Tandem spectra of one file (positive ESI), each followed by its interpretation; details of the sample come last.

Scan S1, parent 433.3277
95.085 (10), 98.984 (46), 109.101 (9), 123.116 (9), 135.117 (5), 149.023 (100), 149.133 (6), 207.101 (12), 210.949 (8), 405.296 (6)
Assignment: Tentative composition C27H45O4+. tR 46.8 min.
Candidates for C27H44O4 [M+H]+, with the chance of each: 2-O-decyl 1-O-nonyl benzene-1,2-dicarboxylate, CCCCCCCCCCOC(=O)c1ccccc1C(=O)OCCCCCCCCC: 0.16 | something else: 0.84
Peak formulas, by exact mass: 95.085 C7H11+ | 109.101 C8H13+ | 123.116 C9H15+ | 135.117 C10H15+ | 149.023 C8H5O3+ | 149.133 C11H17+ | 207.101 C12H15O3+

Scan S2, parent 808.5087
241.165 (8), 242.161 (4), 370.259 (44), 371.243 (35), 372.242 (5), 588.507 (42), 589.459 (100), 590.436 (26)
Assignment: Tentative composition C48H69N3NaO6+. What was isolated is the M+2 isotope of that ion. tR 46.0 min.

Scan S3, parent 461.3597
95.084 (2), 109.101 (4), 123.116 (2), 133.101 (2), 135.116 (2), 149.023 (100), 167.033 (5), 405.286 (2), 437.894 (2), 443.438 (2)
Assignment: Tentatively 1-O-decyl 2-O-(9-methyldecyl) benzene-1,2-dicarboxylate, CCCCCCCCCCOC(=O)c1ccccc1C(=O)OCCCCCCCCC(C)C or a related isomer (C29H48O4, [M+H]+). Likely class: Benzene and substituted derivatives. tR 47.3 min.
Candidates for C29H48O4 [M+H]+, with the chance of each: 1-O-decyl 2-O-undecyl benzene-1,2-dicarboxylate, CCCCCCCCCCCOC(=O)c1ccccc1C(=O)OCCCCCCCCCC: 0.25 | CCCCCCCCCCCCCCOC(=O)c1ccccc1C(=O)OC(C(C)C)C(C)C: 0.04 | 2-O-heptan-2-yl 1-O-tetradecyl benzene-1,2-dicarboxylate, CCCCCCCCCCCCCCOC(=O)c1ccccc1C(=O)OC(C)CCCCC: 0.03 | 1-O-decyl 2-O-(9-methyldecyl) benzene-1,2-dicarboxylate, CCCCCCCCCCOC(=O)c1ccccc1C(=O)OCCCCCCCCC(C)C: 0.03 | something else: 0.65
Peak formulas, by exact mass: 109.101 C8H13+ | 149.023 C8H5O3+ | 167.033 C8H7O4+

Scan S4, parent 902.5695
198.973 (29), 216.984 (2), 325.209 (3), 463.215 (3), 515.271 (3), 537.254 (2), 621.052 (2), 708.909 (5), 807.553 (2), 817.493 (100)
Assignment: Tentative composition C47H85NO13P+. A better scan would help confirm this. tR 47.5 min.

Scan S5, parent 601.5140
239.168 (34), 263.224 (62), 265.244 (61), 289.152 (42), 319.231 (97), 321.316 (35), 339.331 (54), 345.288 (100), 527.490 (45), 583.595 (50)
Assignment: Composition C39H69O4+; not identified further. A better scan would help confirm this. tR 47.1 min.

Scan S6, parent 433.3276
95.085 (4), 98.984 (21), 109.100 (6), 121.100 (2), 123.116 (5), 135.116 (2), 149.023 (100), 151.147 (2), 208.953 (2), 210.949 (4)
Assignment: Tentative composition C27H45O4+. tR 45.7 min.
Candidates for C27H44O4 [M+H]+, with the chance of each: 2-O-decyl 1-O-nonyl benzene-1,2-dicarboxylate, CCCCCCCCCCOC(=O)c1ccccc1C(=O)OCCCCCCCCC: 0.16 | something else: 0.84
Peak formulas, by exact mass: 95.085 C7H11+ | 109.100 C8H13+ | 123.116 C9H15+ | 149.023 C8H5O3+

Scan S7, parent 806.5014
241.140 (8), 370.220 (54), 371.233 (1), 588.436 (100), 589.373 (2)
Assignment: C48H69N3NaO6+; most likely C48H69N3O6 as [M+Na]+. No structure assigned. Likely class: Benzene and substituted derivatives. A better scan would help confirm this. tR 45.8 min.
Candidates for C48H69N3O6 [M+Na]+, with the chance of each: Irganox 3114, CC(C)(C)c1cc(Cn2c(=O)n(Cc3cc(C(C)(C)C)c(O)c(C(C)(C)C)c3)c(=O)n(Cc3cc(C(C)(C)C)c(O)c(C(C)(C)C)c3)c2=O)cc(C(C)(C)C)c1O: 0.30 | something else: 0.70

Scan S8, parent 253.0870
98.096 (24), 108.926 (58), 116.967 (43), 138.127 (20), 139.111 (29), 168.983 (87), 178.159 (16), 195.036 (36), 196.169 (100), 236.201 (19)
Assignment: Low-mass fragments fit 139.111 C9H15O+. No confident formula. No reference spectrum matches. tR 47.0 min.

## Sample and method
Species: Homo sapiens
Acquired on: LTQ Orbitrap Velos
Preparation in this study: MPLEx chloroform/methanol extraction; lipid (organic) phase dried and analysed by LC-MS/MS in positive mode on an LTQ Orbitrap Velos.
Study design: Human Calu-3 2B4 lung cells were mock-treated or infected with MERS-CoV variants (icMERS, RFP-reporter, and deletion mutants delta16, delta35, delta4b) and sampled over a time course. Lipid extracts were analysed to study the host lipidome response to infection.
Sample: treatment: icMERS-CoV infection; material: Calu-3 2B4 cells; time: 18 hours; method: lipidomics, positive mode
Title: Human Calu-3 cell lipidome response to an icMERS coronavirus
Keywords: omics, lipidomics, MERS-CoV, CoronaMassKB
